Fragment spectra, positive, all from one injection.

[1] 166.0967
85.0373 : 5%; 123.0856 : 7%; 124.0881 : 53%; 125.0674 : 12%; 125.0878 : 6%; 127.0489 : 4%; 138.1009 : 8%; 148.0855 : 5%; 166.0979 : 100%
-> Best ion formula, uncertain: C8H12N3O+. This scan alone may not settle the call. Eluted at 8.2 min.

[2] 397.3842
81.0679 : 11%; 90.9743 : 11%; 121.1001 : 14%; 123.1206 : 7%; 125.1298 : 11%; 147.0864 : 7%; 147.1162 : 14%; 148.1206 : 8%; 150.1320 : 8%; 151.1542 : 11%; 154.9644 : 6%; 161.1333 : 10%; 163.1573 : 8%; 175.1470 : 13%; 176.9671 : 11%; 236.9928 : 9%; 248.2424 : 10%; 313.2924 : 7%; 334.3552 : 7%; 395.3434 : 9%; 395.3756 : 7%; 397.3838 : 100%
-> Best ion formula, uncertain: C29H49+. This scan alone may not settle the call. Eluted at 8.2 min.

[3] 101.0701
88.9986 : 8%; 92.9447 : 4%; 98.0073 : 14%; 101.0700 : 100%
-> C4H9N2O+; most likely C4H8N2O as [M+H]+. No structure assigned. Eluted at 8.2 min.

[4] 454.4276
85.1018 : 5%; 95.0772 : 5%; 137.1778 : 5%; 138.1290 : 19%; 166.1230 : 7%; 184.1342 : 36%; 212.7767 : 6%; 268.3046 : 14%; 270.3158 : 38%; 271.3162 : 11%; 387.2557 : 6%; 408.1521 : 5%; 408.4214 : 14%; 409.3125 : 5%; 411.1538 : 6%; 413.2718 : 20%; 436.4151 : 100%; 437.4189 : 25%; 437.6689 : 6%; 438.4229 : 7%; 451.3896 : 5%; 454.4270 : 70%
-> Ion formula C28H56NO3+; adduct and structure open. This scan alone may not settle the call. Eluted at 8.2 min.
Peak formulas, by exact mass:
  454.4270 = C28H56NO3+ precursor
  436.4151 = C28H54NO2+ (H2O lost)
  408.4214 = C27H54NO+ (CH2O2 lost)
  270.3158 = C18H40N+
  184.1342 = C10H18NO2+
  166.1230 = C10H16NO+
  85.1018 = C6H13+

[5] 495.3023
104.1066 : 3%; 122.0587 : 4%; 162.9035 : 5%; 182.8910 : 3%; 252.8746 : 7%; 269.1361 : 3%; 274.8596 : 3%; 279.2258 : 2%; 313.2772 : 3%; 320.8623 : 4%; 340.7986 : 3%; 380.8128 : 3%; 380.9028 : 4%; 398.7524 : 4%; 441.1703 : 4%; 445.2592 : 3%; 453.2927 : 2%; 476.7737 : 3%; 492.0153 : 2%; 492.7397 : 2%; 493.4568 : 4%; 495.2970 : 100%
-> Ion formula C29H45NaO3P+; adduct and structure open. This ion alone may not settle the call. Eluted at 8.2 min.

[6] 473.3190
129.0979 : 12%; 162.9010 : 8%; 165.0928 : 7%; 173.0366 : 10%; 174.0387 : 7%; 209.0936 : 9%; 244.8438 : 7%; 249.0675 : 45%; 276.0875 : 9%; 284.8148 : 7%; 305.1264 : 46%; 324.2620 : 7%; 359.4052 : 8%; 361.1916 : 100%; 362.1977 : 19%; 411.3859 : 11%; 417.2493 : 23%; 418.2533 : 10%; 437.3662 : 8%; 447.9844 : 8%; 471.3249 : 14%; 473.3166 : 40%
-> C29H46O3P+; most likely C29H45O3P as [M+H]+. No structure assigned. Likely class: Benzene and substituted derivatives. This scan alone may not settle the call. Eluted at 8.2 min.
Structure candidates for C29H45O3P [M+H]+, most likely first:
  bis(2,4-ditert-butylphenyl) methyl phosphite, COP(Oc1ccc(C(C)(C)C)cc1C(C)(C)C)Oc1ccc(C(C)(C)C)cc1C(C)(C)C, p=17%
  CC(C)(C)c1ccc(OP(C)(=O)Oc2ccc(C(C)(C)C)cc2C(C)(C)C)c(C(C)(C)C)c1, p=15%
  something else, p=68%
Peak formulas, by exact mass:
  473.3166 = C29H46O3P+ precursor
  361.1916 = C21H30O3P+
  249.0675 = C13H14O3P+
  173.0366 = C7H10O3P+

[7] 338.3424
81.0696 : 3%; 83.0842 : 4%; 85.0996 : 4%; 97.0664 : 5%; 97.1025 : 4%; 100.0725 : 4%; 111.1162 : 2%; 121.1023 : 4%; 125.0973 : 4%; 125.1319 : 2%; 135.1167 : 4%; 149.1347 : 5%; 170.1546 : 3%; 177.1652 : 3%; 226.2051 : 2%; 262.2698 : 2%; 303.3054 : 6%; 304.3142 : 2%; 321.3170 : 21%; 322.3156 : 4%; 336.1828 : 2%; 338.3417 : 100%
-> A weak lead: FA 22:1 amide, C22H43NO, [M+H]+. Eluted at 8.3 min.
Peak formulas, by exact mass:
  338.3417 = C22H44NO+ precursor
  321.3170 = C22H41O+ (NH3 lost)
  303.3054 = C22H39+ (H2O + NH3 lost)
  170.1546 = C10H20NO+
  135.1167 = C10H15+
  125.1319 = C9H17+
  111.1162 = C8H15+
  83.0842 = C6H11+
  81.0696 = C6H9+

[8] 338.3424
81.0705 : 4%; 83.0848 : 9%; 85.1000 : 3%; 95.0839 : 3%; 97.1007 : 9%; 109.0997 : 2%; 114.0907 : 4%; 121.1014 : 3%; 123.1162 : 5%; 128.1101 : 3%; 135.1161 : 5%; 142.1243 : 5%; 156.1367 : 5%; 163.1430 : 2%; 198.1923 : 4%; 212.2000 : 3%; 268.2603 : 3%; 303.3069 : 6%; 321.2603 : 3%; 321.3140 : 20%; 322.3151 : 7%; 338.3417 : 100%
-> C22H44NO+; most likely C22H43NO as [M+H]+. No structure assigned. Likely class: Fatty Acyls. Eluted at 8.3 min.
Peak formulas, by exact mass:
  338.3417 = C22H44NO+ precursor
  321.3140 = C22H41O+ (NH3 lost)
  212.2000 = C13H26NO+
  135.1161 = C10H15+
  123.1162 = C9H15+
  121.1014 = C9H13+
  114.0907 = C6H12NO+
  97.1007 = C7H13+
  85.1000 = C6H13+
  83.0848 = C6H11+
  81.0705 = C6H9+

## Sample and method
Organism or sample type: Homo sapiens
Instrument: impact
Material: feces
Time: day 2
Clinical group: healthy
Extract: ethanol-water (9:1)
Method: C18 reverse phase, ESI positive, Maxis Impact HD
Title: Malawi Legume Study
